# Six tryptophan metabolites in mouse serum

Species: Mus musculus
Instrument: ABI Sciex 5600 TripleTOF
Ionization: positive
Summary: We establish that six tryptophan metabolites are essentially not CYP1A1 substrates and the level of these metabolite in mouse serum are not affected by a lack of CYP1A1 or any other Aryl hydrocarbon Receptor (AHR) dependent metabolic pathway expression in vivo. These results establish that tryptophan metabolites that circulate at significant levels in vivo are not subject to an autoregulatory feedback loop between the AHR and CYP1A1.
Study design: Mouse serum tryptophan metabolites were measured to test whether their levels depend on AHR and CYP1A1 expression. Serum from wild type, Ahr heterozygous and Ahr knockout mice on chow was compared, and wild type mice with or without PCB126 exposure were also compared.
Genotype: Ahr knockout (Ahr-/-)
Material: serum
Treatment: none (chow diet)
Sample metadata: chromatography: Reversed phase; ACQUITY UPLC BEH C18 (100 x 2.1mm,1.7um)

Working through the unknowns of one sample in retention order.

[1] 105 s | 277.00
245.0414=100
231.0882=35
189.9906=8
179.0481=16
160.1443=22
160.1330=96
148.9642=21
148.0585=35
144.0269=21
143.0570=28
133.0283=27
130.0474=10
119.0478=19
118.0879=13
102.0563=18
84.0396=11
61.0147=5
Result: Reads as inorganic or metal-containing ion. This scan alone may not settle the call. (p = 0.78)

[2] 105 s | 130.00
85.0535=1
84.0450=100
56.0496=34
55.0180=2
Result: Reads as inorganic or metal-containing ion. This scan alone may not settle the call. (p = 0.78)

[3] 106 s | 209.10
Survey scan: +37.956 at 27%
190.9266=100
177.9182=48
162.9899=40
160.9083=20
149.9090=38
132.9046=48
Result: Reads as inorganic or metal-containing ion. This scan alone may not settle the call. (p = 0.78)
